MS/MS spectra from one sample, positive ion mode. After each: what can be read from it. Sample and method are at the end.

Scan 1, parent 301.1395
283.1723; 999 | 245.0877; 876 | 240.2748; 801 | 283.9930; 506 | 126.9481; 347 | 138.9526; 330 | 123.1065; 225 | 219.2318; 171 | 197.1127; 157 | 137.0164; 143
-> Best ion formula, uncertain: C16H22NaO4+. A better scan would help confirm this. It comes off at 29.7 min.

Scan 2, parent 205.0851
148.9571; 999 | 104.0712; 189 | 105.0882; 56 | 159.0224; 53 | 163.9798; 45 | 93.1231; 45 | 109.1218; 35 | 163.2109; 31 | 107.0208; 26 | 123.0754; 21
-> Best ion formula, uncertain: C12H13O3+. A better scan would help confirm this. Much of the strong signal is not assigned to this ion. It comes off at 29.5 min.

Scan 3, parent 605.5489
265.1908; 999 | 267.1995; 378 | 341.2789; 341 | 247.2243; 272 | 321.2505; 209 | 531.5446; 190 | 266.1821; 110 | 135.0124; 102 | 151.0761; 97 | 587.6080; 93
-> Ion formula C39H73O4+; adduct and structure open. A better scan would help confirm this. It comes off at 29.3 min.

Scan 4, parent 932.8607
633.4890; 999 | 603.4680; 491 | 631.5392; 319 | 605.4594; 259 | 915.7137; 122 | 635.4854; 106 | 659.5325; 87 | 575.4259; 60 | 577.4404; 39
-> Best ion formula, uncertain: C59H114NO6+. Much of the strong signal is not assigned to this ion. It comes off at 29.2 min.

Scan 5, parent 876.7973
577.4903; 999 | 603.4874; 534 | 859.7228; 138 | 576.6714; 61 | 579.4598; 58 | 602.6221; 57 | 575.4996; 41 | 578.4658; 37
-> Ion formula C55H106NO6+; adduct and structure open. A better scan would help confirm this. Much of the strong signal is not assigned to this ion. It comes off at 29.2 min.

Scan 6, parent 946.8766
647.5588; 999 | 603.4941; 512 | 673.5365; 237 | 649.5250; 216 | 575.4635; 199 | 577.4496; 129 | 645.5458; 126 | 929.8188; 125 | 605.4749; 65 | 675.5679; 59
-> Best ion formula, uncertain: C60H116NO6+. It comes off at 29.6 min.

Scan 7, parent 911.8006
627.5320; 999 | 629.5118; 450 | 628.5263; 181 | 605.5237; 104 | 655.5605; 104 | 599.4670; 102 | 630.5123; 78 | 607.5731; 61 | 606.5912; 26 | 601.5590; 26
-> C57H108NaO6+; most likely C57H108O6 as [M+Na]+. No structure assigned. A better scan would help confirm this. Estimated probability 0.81. It comes off at 29.3 min.
Assigned peaks: 655.5605 = C41H76NaO4+ | 629.5118 = C38H70NaO5+ | 627.5320 = C39H72NaO4+

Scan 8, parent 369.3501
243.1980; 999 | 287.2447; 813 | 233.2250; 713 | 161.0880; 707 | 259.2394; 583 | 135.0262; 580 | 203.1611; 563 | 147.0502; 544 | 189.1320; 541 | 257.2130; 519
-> Ion formula C27H45+; adduct and structure open. A better scan would help confirm this. Much of the strong signal is not assigned to this ion. It comes off at 29.7 min.

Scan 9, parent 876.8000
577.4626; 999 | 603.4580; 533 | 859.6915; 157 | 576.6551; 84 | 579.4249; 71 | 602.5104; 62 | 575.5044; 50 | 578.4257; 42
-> Best ion formula, uncertain: C55H106NO6+. A better scan would help confirm this. Much of the strong signal is not assigned to this ion. It comes off at 29.4 min.

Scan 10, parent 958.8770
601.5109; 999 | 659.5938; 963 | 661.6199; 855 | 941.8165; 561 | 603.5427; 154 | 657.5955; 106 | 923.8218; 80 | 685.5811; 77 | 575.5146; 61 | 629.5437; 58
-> Ion formula C61H116NO6+; adduct and structure open. A better scan would help confirm this. It comes off at 29.3 min.

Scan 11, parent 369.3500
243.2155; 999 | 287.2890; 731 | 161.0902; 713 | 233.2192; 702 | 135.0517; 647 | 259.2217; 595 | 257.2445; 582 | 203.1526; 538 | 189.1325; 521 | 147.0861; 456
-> Best ion formula, uncertain: C27H45+. A better scan would help confirm this. Much of the strong signal is not assigned to this ion. It comes off at 29.5 min.

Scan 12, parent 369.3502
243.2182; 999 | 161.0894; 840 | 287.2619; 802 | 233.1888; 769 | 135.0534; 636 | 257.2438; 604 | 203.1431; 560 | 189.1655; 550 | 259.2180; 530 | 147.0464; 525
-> Best ion formula, uncertain: C27H45+. A better scan would help confirm this. Much of the strong signal is not assigned to this ion. It comes off at 29.3 min.

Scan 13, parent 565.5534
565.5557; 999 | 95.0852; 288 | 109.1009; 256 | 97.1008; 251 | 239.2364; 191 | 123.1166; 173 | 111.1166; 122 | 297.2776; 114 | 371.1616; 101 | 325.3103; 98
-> Tentative formulas, best first: C37H73O3+ (score 0.84, explains 79%). Top candidate: [M+H]+ of C37H72O3. If C37H73O3+: fragment formulas: 325.3103 C21H41O2+, 297.2776 C19H37O2+, 239.2364 C16H31O+, 123.1166 C9H15+, 111.1166 C8H15+, 109.1009 C8H13+, 97.1008 C7H13+, 95.0852 C7H11+. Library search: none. It comes off at 29.7 min.

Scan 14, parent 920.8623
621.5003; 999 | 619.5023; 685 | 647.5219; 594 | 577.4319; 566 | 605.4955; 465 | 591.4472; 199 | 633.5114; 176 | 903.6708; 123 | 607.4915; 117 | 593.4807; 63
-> Best ion formula, uncertain: C58H114NO6+. Much of the strong signal is not assigned to this ion. It comes off at 29.6 min.

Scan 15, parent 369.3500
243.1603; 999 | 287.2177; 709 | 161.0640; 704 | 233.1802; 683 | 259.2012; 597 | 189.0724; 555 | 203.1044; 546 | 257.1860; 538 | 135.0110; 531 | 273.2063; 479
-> Ion formula C27H45+; adduct and structure open. A better scan would help confirm this. Much of the strong signal is not assigned to this ion. It comes off at 29.9 min.

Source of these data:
Source: Homo sapiens
Mass spectrometer: LTQ Velos ETD
Material: blood plasma
Method: LC-MS/MS lipidomics positive mode
Clinical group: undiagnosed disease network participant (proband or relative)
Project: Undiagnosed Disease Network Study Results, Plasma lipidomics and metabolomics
